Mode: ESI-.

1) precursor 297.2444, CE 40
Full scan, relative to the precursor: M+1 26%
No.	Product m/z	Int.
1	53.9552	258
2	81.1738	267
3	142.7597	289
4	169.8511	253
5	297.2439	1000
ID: Best ion formula, uncertain: C18H33O3-. A better scan would help confirm this. Some main peaks are unassigned, so the spectrum may be mixed. Retention 7.2 min.

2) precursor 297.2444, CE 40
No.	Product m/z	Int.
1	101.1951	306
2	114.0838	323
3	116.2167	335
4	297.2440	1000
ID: Best ion formula, uncertain: C18H33O3-. A better scan would help confirm this. Retention 6.3 min.

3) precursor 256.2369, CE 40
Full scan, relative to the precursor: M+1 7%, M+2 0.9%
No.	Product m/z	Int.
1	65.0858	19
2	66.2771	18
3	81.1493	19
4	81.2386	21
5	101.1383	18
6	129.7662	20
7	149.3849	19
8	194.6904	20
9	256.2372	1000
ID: Ion formula C16H31O2-; adduct and structure open. What was isolated is the M+1 isotope of that ion. Retention 6.8 min.

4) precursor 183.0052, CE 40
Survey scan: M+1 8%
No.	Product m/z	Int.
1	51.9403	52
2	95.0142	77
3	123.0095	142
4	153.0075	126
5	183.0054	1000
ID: Ion formula C6H3N2O5-; adduct and structure open. Retention 7.7 min.

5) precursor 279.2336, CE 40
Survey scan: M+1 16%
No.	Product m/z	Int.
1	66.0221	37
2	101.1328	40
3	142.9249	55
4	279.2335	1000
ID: Best ion formula, uncertain: C18H31O2-. Retention 7.0 min.

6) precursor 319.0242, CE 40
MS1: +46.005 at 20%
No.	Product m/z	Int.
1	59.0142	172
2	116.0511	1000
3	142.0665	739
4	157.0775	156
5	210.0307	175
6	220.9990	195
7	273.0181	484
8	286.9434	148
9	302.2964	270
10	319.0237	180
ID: Losses from the precursor: CH2O2 to 273.0181. Retention 6.2 min.

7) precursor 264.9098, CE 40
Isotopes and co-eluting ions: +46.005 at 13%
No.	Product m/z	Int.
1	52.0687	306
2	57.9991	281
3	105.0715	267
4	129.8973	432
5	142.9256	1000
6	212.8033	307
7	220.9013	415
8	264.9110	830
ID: Likely inorganic or metal-containing ion. (p = 0.65). Retention 7.1 min.

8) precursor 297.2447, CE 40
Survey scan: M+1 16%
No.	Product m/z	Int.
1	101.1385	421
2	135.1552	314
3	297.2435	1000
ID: Best ion formula, uncertain: C18H33O3-. A better scan would help confirm this. Retention 7.8 min.

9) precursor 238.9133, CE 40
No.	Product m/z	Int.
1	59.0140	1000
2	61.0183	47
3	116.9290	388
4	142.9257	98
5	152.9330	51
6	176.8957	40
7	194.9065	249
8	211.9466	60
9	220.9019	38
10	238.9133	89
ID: Likely inorganic or metal-containing ion. (p = 0.80) The spectrum may be mixed. Retention 6.8 min.

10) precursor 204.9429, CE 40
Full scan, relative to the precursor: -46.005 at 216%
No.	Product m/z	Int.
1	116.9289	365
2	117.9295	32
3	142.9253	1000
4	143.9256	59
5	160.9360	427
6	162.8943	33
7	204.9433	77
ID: Likely inorganic or metal-containing ion. (p = 0.80). Retention 7.1 min.

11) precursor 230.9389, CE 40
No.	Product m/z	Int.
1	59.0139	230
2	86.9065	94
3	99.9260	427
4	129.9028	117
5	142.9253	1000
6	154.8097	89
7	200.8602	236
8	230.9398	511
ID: Likely inorganic or metal-containing ion. (p = 0.80) The spectrum may be mixed. Retention 6.8 min.

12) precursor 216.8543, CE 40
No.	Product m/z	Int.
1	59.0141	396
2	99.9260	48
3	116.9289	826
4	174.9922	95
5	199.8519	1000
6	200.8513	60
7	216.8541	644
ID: Likely inorganic or metal-containing ion. (p = 0.80). Retention 6.6 min.

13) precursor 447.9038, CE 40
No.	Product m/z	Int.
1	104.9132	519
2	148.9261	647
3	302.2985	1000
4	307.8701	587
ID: Likely inorganic or metal-containing ion. (p = 0.65). Retention 6.2 min.

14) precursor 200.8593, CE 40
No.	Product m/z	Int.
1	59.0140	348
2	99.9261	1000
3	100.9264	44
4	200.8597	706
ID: Likely inorganic or metal-containing ion. A better scan would help confirm this. (p = 0.78). Retention 6.7 min.

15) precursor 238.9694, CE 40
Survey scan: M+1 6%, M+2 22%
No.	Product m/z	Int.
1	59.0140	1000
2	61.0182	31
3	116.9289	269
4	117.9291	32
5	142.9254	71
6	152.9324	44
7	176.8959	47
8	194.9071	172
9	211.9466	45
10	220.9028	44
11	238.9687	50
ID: Ranked ion formulas (unconfirmed): C6H7O6S2- (35% of fragment height). If right, neutral C6H8O6S2, [M-H]-. Under C6H7O6S2-: main product ions: 152.9324 C2HO4S2-, 59.0140 C2H3O2-. Retention 7.7 min.

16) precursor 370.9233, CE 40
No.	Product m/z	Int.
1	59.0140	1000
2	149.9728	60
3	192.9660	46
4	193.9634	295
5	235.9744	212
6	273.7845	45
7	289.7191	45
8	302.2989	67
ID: Likely inorganic or metal-containing ion. (p = 0.80). Retention 7.7 min.

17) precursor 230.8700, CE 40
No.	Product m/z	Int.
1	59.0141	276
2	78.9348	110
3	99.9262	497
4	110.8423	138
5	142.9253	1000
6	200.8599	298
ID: Likely inorganic or metal-containing ion. (p = 0.80). Retention 6.2 min.

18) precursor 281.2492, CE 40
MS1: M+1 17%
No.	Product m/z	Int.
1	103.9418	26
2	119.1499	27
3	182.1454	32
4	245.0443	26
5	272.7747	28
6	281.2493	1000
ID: Ion formula C18H33O2-; adduct and structure open. Retention 6.9 min.

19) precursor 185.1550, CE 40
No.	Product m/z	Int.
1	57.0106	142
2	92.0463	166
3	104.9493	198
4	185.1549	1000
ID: Ion formula C11H21O2-; adduct and structure open. The spectrum may be mixed. Retention 6.2 min.

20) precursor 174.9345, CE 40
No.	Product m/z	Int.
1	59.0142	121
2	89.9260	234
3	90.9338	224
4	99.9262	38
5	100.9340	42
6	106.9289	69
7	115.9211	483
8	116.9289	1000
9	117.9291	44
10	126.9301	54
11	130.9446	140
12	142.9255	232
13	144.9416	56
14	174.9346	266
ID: Likely inorganic or metal-containing ion. (p = 0.80) The spectrum may be mixed. Retention 6.9 min.

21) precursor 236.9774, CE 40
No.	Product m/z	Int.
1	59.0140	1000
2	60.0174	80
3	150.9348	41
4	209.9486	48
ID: Ranked ion formulas (unconfirmed): C7H10BrO4- (51% of fragment height). The spectrum may be mixed. Retention 6.8 min.

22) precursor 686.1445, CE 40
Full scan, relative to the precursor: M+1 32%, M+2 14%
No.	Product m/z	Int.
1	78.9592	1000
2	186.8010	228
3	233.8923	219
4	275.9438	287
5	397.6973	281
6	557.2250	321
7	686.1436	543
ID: Likely inorganic or metal-containing ion. (p = 0.65). Retention 6.4 min.

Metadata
Sample origin: Mus musculus
Mass spectrometer: Thermo Q Exactive HF hybrid Orbitrap
Material: anterior cingulate cortex
Genotype: FMR1 knockout
Run details: chromatography: Reversed phase; Thermo Hypersil GOLD aQ (100 x 2.1mm,1.9um); treatment: KO; sample source: Anterior Cingulate Cortex
Data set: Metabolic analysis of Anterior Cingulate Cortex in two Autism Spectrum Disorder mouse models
